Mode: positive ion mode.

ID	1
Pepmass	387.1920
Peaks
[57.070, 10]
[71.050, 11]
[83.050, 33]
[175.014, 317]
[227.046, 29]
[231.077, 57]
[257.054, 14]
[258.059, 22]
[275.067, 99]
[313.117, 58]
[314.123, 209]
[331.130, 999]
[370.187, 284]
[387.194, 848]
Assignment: Ion formula probably C21H27N2O5+. This scan alone may not settle the call. Retention 0.8 min.
Annotated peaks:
231.077 C12H11N2O3+
275.067 C13H11N2O5+
313.117 C17H17N2O4+ (C4H10O lost)
331.130 C17H19N2O5+ (C4H8 lost)
370.187 C21H26N2O4+•
387.194 C21H27N2O5+ precursor

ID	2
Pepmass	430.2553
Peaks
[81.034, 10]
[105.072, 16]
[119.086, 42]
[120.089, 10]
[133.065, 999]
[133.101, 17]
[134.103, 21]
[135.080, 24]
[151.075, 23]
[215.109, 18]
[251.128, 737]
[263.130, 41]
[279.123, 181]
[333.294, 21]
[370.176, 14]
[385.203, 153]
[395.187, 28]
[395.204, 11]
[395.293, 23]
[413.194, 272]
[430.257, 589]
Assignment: Tentative formulas, best first: C25H36NO5+ (score 0.08, explains 70%). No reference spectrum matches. Retention 1.0 min.

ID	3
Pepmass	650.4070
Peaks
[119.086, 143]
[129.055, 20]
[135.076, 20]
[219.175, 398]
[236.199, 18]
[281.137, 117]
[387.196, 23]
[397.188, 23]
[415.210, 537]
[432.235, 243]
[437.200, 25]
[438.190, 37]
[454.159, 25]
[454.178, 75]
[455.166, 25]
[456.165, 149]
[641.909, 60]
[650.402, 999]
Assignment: By mass alone: 119.086 C9H11+. Tentative formulas, best first: C39H56NO7+ (score 0.09, explains 69%). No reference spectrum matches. Retention 0.7 min.

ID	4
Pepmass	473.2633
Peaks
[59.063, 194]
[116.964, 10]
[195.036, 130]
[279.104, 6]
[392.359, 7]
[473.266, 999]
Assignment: The ion is C22H43NaO7P+. This ion alone may not settle the call. Retention 1.2 min.

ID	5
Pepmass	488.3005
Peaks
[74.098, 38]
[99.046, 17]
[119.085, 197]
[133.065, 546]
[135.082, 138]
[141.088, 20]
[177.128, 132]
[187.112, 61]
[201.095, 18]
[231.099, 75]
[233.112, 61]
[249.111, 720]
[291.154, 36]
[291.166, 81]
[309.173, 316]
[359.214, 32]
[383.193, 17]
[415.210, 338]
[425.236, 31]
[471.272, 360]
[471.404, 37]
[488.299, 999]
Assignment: Ion formula probably C28H42NO6+. Retention 1.4 min.
Annotated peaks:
119.085 C9H11+
133.065 C9H9O+
135.082 C9H11O+
177.128 C12H17O+
187.112 C13H15O+
249.111 C14H17O4+
309.173 C20H23NO2+•
415.210 C24H31O6+ (C4H11N lost)
471.272 C28H39O6+ (NH3 lost)
488.299 C28H42NO6+ precursor

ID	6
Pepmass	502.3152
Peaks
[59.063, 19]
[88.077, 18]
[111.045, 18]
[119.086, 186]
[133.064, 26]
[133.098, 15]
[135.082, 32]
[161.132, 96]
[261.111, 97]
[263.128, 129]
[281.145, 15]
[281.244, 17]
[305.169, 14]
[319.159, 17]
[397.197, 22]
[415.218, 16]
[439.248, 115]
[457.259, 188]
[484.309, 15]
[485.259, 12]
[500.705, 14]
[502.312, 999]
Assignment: Mass differences fit C2H7N to 457.259. By mass alone: 161.132 C12H17+, 119.086 C9H11+, 111.045 C6H7O2+. Formula: undetermined. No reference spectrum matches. Retention 1.1 min.

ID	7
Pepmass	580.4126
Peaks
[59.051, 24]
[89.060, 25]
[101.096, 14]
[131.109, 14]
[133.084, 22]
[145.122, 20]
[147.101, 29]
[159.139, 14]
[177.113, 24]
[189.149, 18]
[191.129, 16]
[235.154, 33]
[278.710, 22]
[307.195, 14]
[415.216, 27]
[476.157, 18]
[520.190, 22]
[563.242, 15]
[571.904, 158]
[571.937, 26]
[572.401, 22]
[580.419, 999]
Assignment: By mass alone: 159.139 C9H19O2+, 89.060 C4H9O2+. Formula: undetermined. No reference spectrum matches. Retention 0.9 min.

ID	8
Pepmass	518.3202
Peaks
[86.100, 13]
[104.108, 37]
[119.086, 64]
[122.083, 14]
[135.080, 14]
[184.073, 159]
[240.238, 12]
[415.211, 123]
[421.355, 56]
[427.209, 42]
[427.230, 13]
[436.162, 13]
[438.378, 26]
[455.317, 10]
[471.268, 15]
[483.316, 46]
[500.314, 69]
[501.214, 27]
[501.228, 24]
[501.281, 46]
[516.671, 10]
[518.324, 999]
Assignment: Ion formula probably C26H49NO7P+. This scan alone may not settle the call. Retention 1.2 min.
Annotated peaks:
104.108 C5H14NO+
119.086 C9H11+
135.080 C9H11O+
184.073 C5H15NO4P+
415.211 C20H34NO6P+•
500.314 C26H47NO6P+ (H2O lost)
518.324 C26H49NO7P+ precursor

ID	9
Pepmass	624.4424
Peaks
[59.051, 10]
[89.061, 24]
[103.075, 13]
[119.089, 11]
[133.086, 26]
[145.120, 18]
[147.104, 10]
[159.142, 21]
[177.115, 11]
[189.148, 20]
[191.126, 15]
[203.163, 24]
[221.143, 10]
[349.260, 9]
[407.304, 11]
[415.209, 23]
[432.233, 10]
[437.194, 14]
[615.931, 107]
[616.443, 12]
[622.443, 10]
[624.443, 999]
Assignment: By mass alone: 89.061 C4H9O2+. Formula: undetermined. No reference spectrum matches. Retention 0.8 min.

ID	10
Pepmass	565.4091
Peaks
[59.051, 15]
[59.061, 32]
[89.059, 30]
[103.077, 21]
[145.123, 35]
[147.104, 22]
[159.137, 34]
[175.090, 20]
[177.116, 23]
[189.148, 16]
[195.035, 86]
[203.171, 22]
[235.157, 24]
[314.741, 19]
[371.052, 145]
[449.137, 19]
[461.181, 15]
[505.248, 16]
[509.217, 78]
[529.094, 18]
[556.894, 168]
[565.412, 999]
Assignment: By mass alone: 145.123 C8H17O2+, 89.059 C4H9O2+, 59.061 C2H7N2+. Formula: undetermined. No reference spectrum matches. Retention 0.9 min.

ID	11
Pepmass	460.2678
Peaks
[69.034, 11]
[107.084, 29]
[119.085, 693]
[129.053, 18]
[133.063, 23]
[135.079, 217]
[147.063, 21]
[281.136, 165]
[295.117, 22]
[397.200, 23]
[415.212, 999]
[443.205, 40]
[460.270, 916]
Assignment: Ion formula probably C26H38NO6+. Retention 0.8 min.
Annotated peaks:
119.085 C9H11+
415.212 C24H31O6+ (C2H7N lost)
460.270 C26H38NO6+ precursor

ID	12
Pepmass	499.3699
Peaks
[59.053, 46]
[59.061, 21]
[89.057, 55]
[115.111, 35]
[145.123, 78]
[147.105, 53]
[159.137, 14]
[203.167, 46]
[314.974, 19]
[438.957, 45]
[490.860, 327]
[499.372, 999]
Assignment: By mass alone: 145.123 C8H17O2+, 59.061 C2H7N2+. Formula: undetermined. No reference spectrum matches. Retention 1.1 min.

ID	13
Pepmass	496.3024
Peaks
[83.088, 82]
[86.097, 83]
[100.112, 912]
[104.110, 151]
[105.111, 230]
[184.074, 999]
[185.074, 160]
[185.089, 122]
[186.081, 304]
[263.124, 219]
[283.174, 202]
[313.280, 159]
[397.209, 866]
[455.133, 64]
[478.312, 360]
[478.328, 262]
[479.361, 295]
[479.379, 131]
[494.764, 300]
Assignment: By mass alone: 100.112 C6H14N+, 86.097 C5H12N+. Formula: undetermined. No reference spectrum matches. Retention 1.2 min.

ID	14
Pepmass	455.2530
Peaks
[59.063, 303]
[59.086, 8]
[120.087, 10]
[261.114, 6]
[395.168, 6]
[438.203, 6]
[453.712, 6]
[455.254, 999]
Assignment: The ion is C26H35N2O5+. This ion alone may not settle the call. Retention 1.0 min.

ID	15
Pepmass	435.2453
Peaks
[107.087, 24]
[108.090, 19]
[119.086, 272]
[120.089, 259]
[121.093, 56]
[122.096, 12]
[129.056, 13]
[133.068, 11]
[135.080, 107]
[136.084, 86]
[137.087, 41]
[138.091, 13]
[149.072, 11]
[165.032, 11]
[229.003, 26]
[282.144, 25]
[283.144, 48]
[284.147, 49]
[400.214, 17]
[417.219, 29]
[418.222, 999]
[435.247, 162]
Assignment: Mass differences fit NH3 to 418.222. By mass alone: 119.086 C9H11+. Formula: undetermined. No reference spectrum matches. Retention 0.7 min.

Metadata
Organism or sample type: Homo sapiens
Material: serum
Treatment: before aromatase inhibitor therapy
Time: baseline
Method: positive mode
Clinical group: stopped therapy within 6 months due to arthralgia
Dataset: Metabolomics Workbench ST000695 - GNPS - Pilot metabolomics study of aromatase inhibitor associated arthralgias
